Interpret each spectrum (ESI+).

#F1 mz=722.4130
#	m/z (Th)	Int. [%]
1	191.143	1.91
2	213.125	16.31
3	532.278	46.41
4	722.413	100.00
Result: [M+Na]+ of C42H57N3O6; best candidate, uncertain: Antioxidant TH-1790, Cc1cc(C(C)(C)C)c(O)c(C)c1Cn1c(=O)n(Cc2c(C)cc(C(C)(C)C)c(O)c2C)c(=O)n(Cc2c(C)cc(C(C)(C)C)c(O)c2C)c1=O. Likely class: Benzene and substituted derivatives. tR 30.4 min.
Chance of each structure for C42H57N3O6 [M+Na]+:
- Antioxidant TH-1790, Cc1cc(C(C)(C)C)c(O)c(C)c1Cn1c(=O)n(Cc2c(C)cc(C(C)(C)C)c(O)c2C)c(=O)n(Cc2c(C)cc(C(C)(C)C)c(O)c2C)c1=O 57%
- CCc1cc(Cn2c(=O)n(Cc3cc(CC)c(O)c(C(C)(C)C)c3)c(=O)n(Cc3cc(CC)c(O)c(C(C)(C)C)c3)c2=O)cc(C(C)(C)C)c1O 4%
- CC(C)c1cc(Cn2c(=O)n(Cc3cc(C(C)C)c(O)c(C(C)C)c3)c(=O)n(Cc3cc(C(C)C)c(O)c(C(C)C)c3)c2=O)cc(C(C)C)c1O 4%
- none of these 35%
Fragment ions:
- 191.143: C13H19O+
- 213.125: C13H18NaO+
- 722.413: C42H57N3NaO6+ precursor

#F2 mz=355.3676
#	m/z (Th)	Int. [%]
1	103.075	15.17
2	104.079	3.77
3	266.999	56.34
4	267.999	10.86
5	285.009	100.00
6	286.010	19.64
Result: Likely siloxane background ion. tR 30.4 min.

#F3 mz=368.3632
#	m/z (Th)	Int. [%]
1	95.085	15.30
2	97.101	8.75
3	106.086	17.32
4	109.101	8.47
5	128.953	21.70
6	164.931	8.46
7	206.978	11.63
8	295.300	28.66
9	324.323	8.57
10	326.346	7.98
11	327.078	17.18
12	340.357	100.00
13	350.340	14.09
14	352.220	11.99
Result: Low-mass fragments fit 109.101 C8H13+, 106.086 C4H12NO2+, 97.101 C7H13+, 95.085 C7H11+. Candidate ion formulas, none certain: C22H46N3O+, score 0.11. tR 30.4 min.

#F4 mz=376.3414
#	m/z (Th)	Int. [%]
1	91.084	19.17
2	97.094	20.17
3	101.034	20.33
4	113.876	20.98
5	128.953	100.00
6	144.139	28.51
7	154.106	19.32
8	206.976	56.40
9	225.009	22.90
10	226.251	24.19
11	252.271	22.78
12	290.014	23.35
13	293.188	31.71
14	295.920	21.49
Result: Ion formula probably C21H46NO4+. A better scan would help confirm this. tR 30.6 min.

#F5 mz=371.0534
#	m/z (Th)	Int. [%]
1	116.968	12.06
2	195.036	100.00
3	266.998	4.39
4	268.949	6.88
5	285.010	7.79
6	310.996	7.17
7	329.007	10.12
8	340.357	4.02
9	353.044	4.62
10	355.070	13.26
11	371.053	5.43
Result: Likely metal adduct ion. A better scan would help confirm this. tR 30.8 min.

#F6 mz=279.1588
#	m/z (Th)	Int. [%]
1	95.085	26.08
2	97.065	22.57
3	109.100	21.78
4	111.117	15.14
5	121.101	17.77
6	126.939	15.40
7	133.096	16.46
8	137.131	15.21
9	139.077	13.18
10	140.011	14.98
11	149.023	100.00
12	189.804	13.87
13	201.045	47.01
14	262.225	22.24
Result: Likely formula C16H22O4 ([M+H]+, ion C16H23O4+). Likely class: Benzene and substituted derivatives. tR 31.0 min.
Chance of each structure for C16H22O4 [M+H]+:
- Dibutyl phthalate, CCCCOC(=O)c1ccccc1C(=O)OCCCC 13%
- Diisobutyl phthalate, CC(C)COC(=O)c1ccccc1C(=O)OCC(C)C 4%
- none of these 83%
Fragment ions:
- 95.085: C7H11+
- 97.065: C6H9O+
- 109.100: C8H13+
- 111.117: C8H15+
- 121.101: C9H13+
- 137.131: C10H17+
- 140.011: C6H4O4+•
- 149.023: C8H5O3+

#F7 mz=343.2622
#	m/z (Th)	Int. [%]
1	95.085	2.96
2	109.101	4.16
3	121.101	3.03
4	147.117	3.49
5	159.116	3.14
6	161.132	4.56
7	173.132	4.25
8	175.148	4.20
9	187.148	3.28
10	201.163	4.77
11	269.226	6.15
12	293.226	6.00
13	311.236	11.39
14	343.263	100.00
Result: A weak lead: FA 22:6 methyl ester, C23H34O2, [M+H]+. tR 31.1 min.
Fragment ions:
- 95.085: C7H11+
- 109.101: C8H13+
- 121.101: C9H13+
- 147.117: C11H15+
- 159.116: C12H15+
- 161.132: C12H17+
- 173.132: C13H17+
- 175.148: C13H19+
- 187.148: C14H19+
- 201.163: C15H21+
- 269.226: C20H29+ (loss of C3H6O2)
- 293.226: C22H29+ (loss of CH6O2)
- 311.236: C22H31O+ (loss of CH4O)
- 343.263: C23H35O2+ precursor

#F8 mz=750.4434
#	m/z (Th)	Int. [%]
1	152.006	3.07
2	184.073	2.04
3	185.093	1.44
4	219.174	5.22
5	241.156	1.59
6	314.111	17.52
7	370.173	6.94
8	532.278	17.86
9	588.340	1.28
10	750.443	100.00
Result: Likely formula C44H61N3O6 ([M+Na]+, ion C44H61N3NaO6+). tR 32.2 min.
Chance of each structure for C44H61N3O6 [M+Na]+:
- CC(C)(C)c1cc(Cn2c(=O)n(Cc3cc(C(C)(C)C)c(O)c(C(C)(C)C)c3)c(=O)n(Cc3cc(C(C)(C)C)c(O)c(C(C)(C)C)c3)c2=O)ccc1O 24%
- CCCCc1cc(O)ccc1Cn1c(=O)n(Cc2cc(CCCC)c(O)c(CCCC)c2)c(=O)n(Cc2cc(CCCC)c(O)c(CCCC)c2)c1=O 3%
- none of these 73%
Fragment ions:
- 152.006: C3H3N3NaO3+
- 184.073: C10H11NNaO+
- 185.093: C11H14NaO+
- 219.174: C15H23O+
- 241.156: C15H22NaO+
- 314.111: C14H17N3NaO4+
- 370.173: C18H25N3NaO4+
- 532.278: C29H39N3NaO5+
- 750.443: C44H61N3NaO6+ precursor

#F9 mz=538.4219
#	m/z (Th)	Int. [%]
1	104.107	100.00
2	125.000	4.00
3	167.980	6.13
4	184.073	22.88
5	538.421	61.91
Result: A weak lead: LPC O-20:0, C28H60NO6P, [M+H]+. A better scan would help confirm this. tR 32.4 min.
Fragment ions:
- 104.107: C5H14NO+
- 184.073: C5H15NO4P+
- 538.421: C28H61NO6P+ precursor

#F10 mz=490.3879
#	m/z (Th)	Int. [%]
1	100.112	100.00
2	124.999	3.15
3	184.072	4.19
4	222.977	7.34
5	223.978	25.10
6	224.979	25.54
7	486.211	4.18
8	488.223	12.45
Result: Ion formula probably C30H52NO4+. A better scan would help confirm this. tR 32.5 min.
Chance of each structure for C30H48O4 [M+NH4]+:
- Hederagenin, CC1(C)CCC2(C(=O)O)CCC3(C)C(=CCC4C5(C)CCC(O)C(C)(CO)C5CCC43C)C2C1 7%
- Maslinic acid, CC1(C)CCC2(C(=O)O)CCC3(C)C(=CCC4C5(C)CC(O)C(O)C(C)(C)C5CCC43C)C2C1 3%
- Corosolic acid, CC1CCC2(C(=O)O)CCC3(C)C(=CCC4C5(C)CC(O)C(O)C(C)(C)C5CCC43C)C2C1C 3%
- none of these 87%
Fragment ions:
- 100.112: C6H14N+

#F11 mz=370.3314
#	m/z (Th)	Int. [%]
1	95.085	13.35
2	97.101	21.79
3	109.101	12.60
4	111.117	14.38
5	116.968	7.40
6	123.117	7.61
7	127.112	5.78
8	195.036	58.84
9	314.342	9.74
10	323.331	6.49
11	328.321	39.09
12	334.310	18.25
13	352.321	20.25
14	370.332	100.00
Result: Likely formula C22H43NO3 ([M+H]+, ion C22H44NO3+). tR 33.4 min.
Chance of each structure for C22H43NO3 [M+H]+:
- 2-acetamidoicosanoic acid, CCCCCCCCCCCCCCCCCCC(NC(C)=O)C(=O)O 19%
- none of these 81%
Fragment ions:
- 95.085: C7H11+
- 97.101: C7H13+
- 109.101: C8H13+
- 111.117: C8H15+
- 123.117: C9H15+
- 127.112: C8H15O+
- 314.342: C20H44NO+ (loss of C2O2)
- 328.321: C20H42NO2+ (loss of C2H2O)
- 334.310: C22H40NO+ (loss of 2 H2O)
- 352.321: C22H42NO2+ (loss of H2O)
- 370.332: C22H44NO3+ precursor

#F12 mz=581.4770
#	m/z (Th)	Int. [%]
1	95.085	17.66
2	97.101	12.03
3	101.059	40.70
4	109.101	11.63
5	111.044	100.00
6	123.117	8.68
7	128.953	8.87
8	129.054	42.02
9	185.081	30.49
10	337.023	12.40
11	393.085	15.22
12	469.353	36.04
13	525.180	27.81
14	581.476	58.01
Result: Candidate ion formulas, none certain: C35H65O6+, score 0.63. If right, neutral C35H64O6, [M+H]+. Assuming C35H65O6+: assigned ions: 469.353 C27H49O6+, 185.081 C9H13O4+, 129.054 C6H9O3+, 123.117 C9H15+, 111.044 C6H7O2+, 109.101 C8H13+, 101.059 C5H9O2+, 97.101 C7H13+, 95.085 C7H11+. tR 33.9 min.

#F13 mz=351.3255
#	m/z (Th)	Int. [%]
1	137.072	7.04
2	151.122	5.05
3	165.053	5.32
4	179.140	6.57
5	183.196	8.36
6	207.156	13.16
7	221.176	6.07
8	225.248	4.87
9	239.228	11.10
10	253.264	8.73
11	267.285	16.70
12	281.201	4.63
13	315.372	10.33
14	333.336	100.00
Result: Composition C23H43O2+; not identified further. A better scan would help confirm this. Much of the strong signal is not assigned to this ion. tR 34.0 min.

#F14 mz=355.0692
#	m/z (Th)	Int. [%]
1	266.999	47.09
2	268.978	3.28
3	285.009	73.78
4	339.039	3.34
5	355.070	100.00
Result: Likely siloxane background ion. tR 34.2 min.

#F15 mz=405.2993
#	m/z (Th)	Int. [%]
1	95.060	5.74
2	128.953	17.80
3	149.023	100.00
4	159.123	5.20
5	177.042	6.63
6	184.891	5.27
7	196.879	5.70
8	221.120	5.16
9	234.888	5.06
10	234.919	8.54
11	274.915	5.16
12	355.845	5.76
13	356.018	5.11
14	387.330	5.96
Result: Ion formula probably C25H41O4+. A better scan would help confirm this. tR 34.3 min.
Fragment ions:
- 149.023: C8H5O3+

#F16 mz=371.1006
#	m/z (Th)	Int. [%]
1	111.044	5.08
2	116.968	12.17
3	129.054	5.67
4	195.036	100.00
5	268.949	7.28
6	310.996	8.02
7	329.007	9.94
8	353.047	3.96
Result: Low-mass fragments fit 129.054 C6H9O3+, 111.044 C6H7O2+. tR 34.4 min.

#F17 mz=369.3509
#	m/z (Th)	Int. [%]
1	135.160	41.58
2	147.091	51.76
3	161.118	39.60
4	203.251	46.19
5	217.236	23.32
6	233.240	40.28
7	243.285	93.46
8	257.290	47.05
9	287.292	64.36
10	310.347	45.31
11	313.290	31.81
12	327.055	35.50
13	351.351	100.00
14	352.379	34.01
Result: Composition C27H45+; not identified further. A better scan would help confirm this. Much of the strong signal is not assigned to this ion. tR 34.6 min.

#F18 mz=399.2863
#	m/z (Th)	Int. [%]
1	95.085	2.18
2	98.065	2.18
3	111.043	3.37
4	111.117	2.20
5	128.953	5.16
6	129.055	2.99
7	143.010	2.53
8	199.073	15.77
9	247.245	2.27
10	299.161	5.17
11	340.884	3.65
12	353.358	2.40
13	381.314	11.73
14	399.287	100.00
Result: Low-mass fragments fit 111.117 C8H15+, 95.085 C7H11+. tR 34.9 min.

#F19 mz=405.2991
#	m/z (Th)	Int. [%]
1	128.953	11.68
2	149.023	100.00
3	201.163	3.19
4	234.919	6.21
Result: Ion formula probably C25H41O4+. Likely class: Benzene and substituted derivatives. tR 35.3 min.
Fragment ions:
- 149.023: C8H5O3+

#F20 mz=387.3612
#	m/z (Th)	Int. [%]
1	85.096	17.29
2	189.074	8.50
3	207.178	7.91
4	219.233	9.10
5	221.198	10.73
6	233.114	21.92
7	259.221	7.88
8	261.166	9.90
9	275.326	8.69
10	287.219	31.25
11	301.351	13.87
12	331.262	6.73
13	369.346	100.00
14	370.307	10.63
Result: Ion formula probably C27H47O+. Much of the strong signal is not assigned to this ion. tR 35.3 min.

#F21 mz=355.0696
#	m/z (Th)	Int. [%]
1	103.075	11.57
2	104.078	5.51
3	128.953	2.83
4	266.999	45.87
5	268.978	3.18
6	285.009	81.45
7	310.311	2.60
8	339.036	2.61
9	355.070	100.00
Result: Likely siloxane background ion. tR 35.5 min.

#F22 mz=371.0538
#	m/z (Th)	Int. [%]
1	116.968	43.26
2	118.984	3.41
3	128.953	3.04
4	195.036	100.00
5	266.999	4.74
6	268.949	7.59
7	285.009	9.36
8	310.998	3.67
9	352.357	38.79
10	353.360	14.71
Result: Likely metal adduct ion. tR 35.6 min.

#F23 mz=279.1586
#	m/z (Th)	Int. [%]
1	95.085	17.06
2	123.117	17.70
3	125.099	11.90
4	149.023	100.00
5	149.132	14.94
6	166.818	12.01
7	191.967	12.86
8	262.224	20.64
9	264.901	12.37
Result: Likely formula C16H22O4 ([M+H]+, ion C16H23O4+). Likely class: Benzene and substituted derivatives. tR 36.2 min.
Chance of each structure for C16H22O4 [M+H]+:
- Dibutyl phthalate, CCCCOC(=O)c1ccccc1C(=O)OCCCC 30%
- Diisobutyl phthalate, CC(C)COC(=O)c1ccccc1C(=O)OCC(C)C 7%
- MEHP, CCCCC(CC)COC(=O)c1ccccc1C(=O)O 5%
- none of these 58%
Fragment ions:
- 95.085: C7H11+
- 123.117: C9H15+
- 149.023: C8H5O3+
- 149.132: C11H17+

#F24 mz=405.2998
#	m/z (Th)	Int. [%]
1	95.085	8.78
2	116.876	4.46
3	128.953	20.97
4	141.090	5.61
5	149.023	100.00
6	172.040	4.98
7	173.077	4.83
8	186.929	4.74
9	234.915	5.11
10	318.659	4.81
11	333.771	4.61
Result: Ion formula probably C25H41O4+. Likely class: Benzene and substituted derivatives. A better scan would help confirm this. tR 36.4 min.
Fragment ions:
- 95.085: C7H11+
- 141.090: C8H13O2+
- 149.023: C8H5O3+

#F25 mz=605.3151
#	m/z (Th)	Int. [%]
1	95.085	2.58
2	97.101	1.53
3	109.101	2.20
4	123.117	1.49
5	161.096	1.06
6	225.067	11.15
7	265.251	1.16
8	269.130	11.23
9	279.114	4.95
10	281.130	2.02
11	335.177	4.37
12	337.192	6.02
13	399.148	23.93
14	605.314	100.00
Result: [M+H]+ of C33H50O6P2; best candidate, uncertain: Bis (2,4-di-tert-butylphenyl) pentaerythritol diphosphite, CC(C)(C)c1ccc(OP2OCC3(CO2)COP(Oc2ccc(C(C)(C)C)cc2C(C)(C)C)OC3)c(C(C)(C)C)c1. Likely class: Benzene and substituted derivatives. tR 36.4 min.
Chance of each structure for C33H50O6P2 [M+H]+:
- Bis (2,4-di-tert-butylphenyl) pentaerythritol diphosphite, CC(C)(C)c1ccc(OP2OCC3(CO2)COP(Oc2ccc(C(C)(C)C)cc2C(C)(C)C)OC3)c(C(C)(C)C)c1 53%
- CC(C)Cc1ccc(OP2OCC3(CO2)COP(Oc2ccc(C(C)(C)C)cc2C(C)(C)C)OC3)c(C(C)(C)C)c1 4%
- none of these 43%
Fragment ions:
- 95.085: C7H11+
- 97.101: C7H13+
- 109.101: C8H13+
- 123.117: C9H15+
- 161.096: C11H13O+
- 225.067: C11H14O3P+
- 265.251: C18H33O+
- 269.130: C14H22O3P+
- 279.114: C15H20O3P+
- 281.130: C15H22O3P+
- 335.177: C19H28O3P+
- 337.192: C19H30O3P+
- 399.148: C19H29O5P2+
- 605.314: C33H51O6P2+ precursor

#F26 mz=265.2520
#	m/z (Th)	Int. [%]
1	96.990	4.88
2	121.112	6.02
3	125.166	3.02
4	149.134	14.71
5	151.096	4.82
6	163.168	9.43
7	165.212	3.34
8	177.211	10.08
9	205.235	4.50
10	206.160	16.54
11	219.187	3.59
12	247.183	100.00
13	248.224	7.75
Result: Composition C18H33O+; not identified further. A better scan would help confirm this. Much of the strong signal is not assigned to this ion. tR 36.8 min.

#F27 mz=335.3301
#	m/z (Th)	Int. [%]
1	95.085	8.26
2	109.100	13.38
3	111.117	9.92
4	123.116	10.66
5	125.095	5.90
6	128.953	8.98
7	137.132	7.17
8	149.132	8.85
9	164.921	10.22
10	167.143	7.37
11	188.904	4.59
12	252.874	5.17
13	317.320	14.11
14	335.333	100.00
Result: Neutral losses: H2O to 317.320. Candidate ion formulas, none certain: C23H43O+, score 0.92. Assuming C23H43O+: fragments: 317.320 C23H41+, 167.143 C11H19O+, 149.132 C11H17+, 137.132 C10H17+, 123.116 C9H15+, 111.117 C8H15+, 109.100 C8H13+, 95.085 C7H11+. tR 36.8 min.

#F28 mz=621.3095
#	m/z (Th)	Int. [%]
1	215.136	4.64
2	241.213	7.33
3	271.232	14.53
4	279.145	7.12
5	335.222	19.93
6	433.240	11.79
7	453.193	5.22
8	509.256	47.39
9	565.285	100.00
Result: Likely formula C33H50O7P2 ([M+H]+, ion C33H51O7P2+). Likely class: Benzene and substituted derivatives. A better scan would help confirm this. tR 36.9 min.
Chance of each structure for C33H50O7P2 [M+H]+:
- CC(C)(C)c1ccc(OP2OCC3(CO2)COP(=O)(Oc2ccc(C(C)(C)C)cc2C(C)(C)C)OC3)c(C(C)(C)C)c1 29%
- CC(C)(C)c1ccc(OP2(=O)OCC3(CO2)COP(=O)(c2ccc(C(C)(C)C)cc2C(C)(C)C)OC3)c(C(C)(C)C)c1 (in silico) 3%
- none of these 68%
Fragment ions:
- 335.222: C20H31O4+
- 509.256: C27H43O5P2+
- 565.285: C30H47O6P2+ (loss of C3H4O)

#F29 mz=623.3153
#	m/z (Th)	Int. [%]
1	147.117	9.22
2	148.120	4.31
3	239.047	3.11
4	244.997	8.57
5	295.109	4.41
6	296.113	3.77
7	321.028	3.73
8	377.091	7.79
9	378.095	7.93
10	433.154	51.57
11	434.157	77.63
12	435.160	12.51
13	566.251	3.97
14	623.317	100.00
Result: Ion formula probably C33H51O7P2+. The selected precursor is its M+2 isotope peak. tR 37.0 min.

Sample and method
Organism or sample type: Homo sapiens
Acquired on: LTQ Orbitrap Velos
Preparation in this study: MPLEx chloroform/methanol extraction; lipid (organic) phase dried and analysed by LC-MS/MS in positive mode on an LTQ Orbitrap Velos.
Method: lipidomics, positive mode
Material: Calu-3 2B4 cells
Time: 3 hours
Treatment: MERS-CoV delta35 mutant infection
Project: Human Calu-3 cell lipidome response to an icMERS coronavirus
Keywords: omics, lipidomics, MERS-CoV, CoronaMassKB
